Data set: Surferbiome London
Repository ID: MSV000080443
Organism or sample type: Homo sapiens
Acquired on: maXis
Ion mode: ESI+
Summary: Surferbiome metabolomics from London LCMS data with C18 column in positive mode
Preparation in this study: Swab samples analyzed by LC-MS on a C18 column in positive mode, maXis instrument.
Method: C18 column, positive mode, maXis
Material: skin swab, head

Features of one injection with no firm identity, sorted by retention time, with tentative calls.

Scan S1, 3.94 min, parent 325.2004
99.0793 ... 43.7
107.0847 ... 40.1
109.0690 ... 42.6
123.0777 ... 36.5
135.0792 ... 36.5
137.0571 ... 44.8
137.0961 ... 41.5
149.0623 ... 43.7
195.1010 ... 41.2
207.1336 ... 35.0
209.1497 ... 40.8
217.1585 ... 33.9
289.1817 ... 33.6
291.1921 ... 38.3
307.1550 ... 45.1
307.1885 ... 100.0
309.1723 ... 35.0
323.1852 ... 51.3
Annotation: Losses from the precursor: H2O to 307.1885. Low-mass fragments fit 137.0961 C9H13O+, 107.0847 C8H11+. No formula scored well. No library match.

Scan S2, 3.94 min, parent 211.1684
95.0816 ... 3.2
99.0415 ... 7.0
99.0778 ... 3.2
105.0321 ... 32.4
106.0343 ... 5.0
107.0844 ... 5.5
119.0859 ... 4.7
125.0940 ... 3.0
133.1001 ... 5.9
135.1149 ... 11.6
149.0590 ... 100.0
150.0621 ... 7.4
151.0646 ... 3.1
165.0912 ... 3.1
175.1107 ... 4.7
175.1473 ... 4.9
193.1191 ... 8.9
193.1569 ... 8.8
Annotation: Ion formula C13H23O2+; adduct and structure open. This scan alone may not settle the call. Much of the strong signal is not assigned to this ion.

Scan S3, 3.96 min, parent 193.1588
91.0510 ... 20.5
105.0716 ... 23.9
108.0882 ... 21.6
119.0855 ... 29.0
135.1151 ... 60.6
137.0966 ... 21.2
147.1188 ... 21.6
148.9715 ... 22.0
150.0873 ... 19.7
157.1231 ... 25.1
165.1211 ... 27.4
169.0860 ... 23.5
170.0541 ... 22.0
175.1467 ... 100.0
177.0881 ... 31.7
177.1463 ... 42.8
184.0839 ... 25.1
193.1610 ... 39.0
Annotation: Ion formula C13H21O+; adduct and structure open. Much of the strong signal is not assigned to this ion.

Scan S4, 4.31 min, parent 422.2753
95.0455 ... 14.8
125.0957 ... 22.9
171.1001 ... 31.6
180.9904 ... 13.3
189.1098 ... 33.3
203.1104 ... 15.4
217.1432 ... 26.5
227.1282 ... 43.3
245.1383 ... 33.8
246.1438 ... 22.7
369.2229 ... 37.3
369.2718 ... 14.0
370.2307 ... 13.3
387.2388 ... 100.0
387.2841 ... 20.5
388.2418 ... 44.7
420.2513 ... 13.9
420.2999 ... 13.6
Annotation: Ion formula C20H40NO8+; adduct and structure open. This scan alone may not settle the call.

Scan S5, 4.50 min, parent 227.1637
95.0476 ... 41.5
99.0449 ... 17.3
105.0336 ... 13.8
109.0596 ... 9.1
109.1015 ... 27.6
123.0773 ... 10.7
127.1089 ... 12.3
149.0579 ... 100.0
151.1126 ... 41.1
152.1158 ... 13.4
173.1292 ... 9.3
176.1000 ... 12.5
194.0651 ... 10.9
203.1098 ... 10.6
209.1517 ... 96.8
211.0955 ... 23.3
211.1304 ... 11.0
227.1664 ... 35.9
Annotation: Ion formula C13H23O3+; adduct and structure open. This scan alone may not settle the call.

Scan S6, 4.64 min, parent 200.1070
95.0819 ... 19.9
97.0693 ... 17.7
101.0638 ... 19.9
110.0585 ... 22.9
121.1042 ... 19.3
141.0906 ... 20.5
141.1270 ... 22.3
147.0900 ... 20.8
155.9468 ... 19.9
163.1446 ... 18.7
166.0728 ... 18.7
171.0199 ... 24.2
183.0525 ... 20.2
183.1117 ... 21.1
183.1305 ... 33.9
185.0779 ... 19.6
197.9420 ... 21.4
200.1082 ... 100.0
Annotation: No formula scored well. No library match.

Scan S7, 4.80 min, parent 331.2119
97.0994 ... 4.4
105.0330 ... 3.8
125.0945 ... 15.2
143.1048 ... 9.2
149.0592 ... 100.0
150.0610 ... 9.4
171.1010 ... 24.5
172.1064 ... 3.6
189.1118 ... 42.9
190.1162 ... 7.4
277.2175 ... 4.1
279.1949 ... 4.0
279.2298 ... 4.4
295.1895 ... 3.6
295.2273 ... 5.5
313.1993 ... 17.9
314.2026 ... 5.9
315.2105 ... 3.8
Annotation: Ion formula probably C17H31O6+. (p = 0.70).
Chance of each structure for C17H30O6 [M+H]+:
  O=C(O)CCCCCCCOC(=O)CCCCCCCC(=O)O (in silico), p=0.10
  other, p=0.90
Peak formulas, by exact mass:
  149.0592 C9H9O2+
  171.1010 C9H15O3+
  189.1118 C9H17O4+
  313.1993 C17H29O5+ (H2O lost)

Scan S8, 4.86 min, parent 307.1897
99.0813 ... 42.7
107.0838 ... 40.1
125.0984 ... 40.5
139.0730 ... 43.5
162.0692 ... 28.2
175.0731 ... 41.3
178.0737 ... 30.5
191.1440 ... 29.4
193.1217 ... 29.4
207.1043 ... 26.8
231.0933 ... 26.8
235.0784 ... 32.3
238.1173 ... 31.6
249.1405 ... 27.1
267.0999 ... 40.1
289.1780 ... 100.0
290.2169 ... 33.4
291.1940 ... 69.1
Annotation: Ion formula probably C18H27O4+. This scan alone may not settle the call. Much of the strong signal is not assigned to this ion.

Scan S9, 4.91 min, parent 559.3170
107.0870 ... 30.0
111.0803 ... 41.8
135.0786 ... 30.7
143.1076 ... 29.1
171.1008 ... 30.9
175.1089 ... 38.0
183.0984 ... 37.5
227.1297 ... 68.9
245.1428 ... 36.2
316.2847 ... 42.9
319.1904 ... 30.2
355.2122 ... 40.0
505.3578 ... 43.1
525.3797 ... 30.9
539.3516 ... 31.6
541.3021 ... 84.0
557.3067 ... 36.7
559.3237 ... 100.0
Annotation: Losses from the precursor: H2O to 541.3021. Low-mass fragments fit 111.0803 C7H11O+. No formula scored well. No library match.

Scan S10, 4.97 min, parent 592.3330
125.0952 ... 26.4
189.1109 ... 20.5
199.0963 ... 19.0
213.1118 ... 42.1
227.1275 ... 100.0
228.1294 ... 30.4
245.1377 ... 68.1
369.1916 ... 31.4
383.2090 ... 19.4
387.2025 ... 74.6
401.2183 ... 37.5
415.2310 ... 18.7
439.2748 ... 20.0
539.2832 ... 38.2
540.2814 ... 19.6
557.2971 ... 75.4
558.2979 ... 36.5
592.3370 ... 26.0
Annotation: Ion formula probably C28H50NO12+.
Peak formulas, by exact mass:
  125.0952 C8H13O+
  189.1109 C9H17O4+
  199.0963 C10H15O4+
  213.1118 C11H17O4+
  227.1275 C12H19O4+
  245.1377 C12H21O5+
  369.1916 C19H29O7+
  415.2310 C21H35O8+
  539.2832 C28H43O10+ (2 H2O + NH3 lost)
  540.2814 C27H42NO10+ (CH8O2 lost)
  592.3370 C28H50NO12+ (precursor)

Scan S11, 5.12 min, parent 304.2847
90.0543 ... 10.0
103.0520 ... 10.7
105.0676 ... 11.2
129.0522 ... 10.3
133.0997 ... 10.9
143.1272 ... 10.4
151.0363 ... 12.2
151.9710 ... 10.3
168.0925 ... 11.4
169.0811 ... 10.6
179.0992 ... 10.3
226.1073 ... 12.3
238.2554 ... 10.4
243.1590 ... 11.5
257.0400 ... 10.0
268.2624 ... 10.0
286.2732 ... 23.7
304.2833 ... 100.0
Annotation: Ion formula probably C17H38NO3+.

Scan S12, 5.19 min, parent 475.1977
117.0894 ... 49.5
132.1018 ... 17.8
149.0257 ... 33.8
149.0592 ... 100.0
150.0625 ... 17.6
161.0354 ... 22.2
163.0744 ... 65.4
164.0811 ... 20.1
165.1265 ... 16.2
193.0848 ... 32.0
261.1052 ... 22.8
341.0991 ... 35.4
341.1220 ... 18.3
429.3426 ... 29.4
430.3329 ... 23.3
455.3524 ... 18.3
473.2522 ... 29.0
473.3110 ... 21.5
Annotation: Low-mass fragments fit 132.1018 C6H14NO2+. No formula scored well. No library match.

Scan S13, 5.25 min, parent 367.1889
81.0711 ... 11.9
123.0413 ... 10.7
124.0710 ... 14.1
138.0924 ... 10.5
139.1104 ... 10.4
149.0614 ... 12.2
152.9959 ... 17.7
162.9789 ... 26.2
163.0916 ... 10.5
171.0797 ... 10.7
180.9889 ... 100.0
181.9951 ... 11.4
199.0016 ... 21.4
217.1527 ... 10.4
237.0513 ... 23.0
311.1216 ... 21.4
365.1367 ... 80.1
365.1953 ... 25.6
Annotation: Ion formula probably C16H32O7P+.

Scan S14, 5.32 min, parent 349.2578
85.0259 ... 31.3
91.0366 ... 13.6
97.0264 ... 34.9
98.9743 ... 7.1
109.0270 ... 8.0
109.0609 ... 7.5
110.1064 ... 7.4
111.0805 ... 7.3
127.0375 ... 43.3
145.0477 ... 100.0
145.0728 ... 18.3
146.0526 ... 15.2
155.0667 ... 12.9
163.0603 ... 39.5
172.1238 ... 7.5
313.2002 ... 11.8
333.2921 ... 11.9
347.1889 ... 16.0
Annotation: Ion formula probably C18H37O6+. This scan alone may not settle the call. Much of the strong signal is not assigned to this ion.

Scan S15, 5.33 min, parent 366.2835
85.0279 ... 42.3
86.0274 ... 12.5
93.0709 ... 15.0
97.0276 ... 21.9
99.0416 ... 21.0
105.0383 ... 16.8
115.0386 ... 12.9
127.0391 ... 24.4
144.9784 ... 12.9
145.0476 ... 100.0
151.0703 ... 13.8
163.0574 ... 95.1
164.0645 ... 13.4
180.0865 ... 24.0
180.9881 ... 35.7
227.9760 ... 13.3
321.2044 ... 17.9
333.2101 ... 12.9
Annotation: Low-mass fragments fit 127.0391 C6H7O3+, 115.0386 C5H7O3+, 85.0279 C4H5O2+. No formula scored well. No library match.
